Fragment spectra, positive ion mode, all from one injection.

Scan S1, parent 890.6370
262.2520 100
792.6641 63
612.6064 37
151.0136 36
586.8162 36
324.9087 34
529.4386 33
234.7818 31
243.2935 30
Tentative composition C48H92NO11S+. A better scan would help confirm this.

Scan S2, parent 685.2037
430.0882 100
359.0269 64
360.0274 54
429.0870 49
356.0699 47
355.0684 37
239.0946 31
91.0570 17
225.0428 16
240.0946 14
Reads as siloxane background ion. Estimated probability 0.95.

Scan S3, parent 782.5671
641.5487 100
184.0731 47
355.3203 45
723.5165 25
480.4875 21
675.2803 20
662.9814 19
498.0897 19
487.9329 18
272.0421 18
Tentative composition C44H81NO8P+. Estimated probability 0.74.
Peaks:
- 184.0731 = C5H15NO4P+
- 355.3203 = C22H43O3+
- 641.5487 = C42H73O4+
- 723.5165 = C41H74NO7P+•

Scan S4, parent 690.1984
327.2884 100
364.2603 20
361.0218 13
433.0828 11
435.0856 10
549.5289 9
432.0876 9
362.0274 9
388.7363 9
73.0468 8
Ranked ion formulas (unconfirmed): C23H42NNaO19P+ 0.23.

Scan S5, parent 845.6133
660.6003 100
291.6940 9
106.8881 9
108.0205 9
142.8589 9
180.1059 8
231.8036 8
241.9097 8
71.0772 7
Probably PS 40:2, C46H86NO10P, as [M+H]+. The selected precursor is its M+1 isotope peak. Estimated probability 0.76.

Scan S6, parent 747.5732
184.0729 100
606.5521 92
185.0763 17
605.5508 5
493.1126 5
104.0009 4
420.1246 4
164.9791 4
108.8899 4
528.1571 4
Tentative composition C41H81NO8P+. The selected precursor is its M+1 isotope peak.

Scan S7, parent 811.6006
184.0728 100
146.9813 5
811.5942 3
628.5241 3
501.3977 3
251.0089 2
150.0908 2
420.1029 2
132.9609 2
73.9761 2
Tentative composition C44H86NNaO8P+. The selected precursor is its M+1 isotope peak. Estimated probability 0.89.

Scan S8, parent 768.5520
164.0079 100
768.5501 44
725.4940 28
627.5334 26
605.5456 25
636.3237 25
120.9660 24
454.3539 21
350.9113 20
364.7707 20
Ion C41H80NNaO8P+, likely [M+Na]+ of C41H80NO8P; structure open. Likely class: Glycerophospholipids. Estimated probability 0.80.
Peaks:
- 164.0079 = C2H8NNaO4P+
- 768.5501 = precursor

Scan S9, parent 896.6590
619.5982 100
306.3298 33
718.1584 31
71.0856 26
Tentative composition C47H95NO12P+. Estimated probability 0.64.
Peaks:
- 71.0856 = C5H11+
- 619.5982 = C41H79O3+

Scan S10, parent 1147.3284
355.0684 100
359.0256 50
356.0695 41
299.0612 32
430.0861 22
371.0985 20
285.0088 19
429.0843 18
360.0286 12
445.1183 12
Reads as siloxane background ion. Estimated probability 0.95.

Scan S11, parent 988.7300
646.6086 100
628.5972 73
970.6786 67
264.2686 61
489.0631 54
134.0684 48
Tentative composition C54H102NO14+. Estimated probability 0.75.
Peaks:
- 264.2686 = C18H34N+
- 646.6086 = C42H80NO3+

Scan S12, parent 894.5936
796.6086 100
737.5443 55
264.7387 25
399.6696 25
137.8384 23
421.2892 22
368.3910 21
Tentative composition C49H84NO13+.

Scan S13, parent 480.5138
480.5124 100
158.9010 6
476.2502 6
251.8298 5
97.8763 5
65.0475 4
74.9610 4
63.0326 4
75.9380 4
Reads as inorganic or metal-containing ion. Estimated probability 0.65.

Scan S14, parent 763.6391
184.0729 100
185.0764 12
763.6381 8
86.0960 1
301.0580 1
Ion formula C43H89NO7P+; adduct and structure open. The selected precursor is its M+1 isotope peak. Estimated probability 0.95.

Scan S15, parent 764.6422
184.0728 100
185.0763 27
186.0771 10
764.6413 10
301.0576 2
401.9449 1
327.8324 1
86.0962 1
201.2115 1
Ion formula C43H89NO7P+; adduct and structure open. The selected precursor is its M+2 isotope peak. Estimated probability 0.93.

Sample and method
Species: Homo sapiens
MS platform: Thermo Q Exactive Orbitrap
Sample: extract: butanol-methanol 1:1; material: prostate cancer cells; strain: CWR22res; genotype: THEM6 overexpression; condition: CWR22res_T6_OE; chromatography: Reversed phase; Acquity CSH C18 (100 x 2.1mm, 1.7um)
Dataset: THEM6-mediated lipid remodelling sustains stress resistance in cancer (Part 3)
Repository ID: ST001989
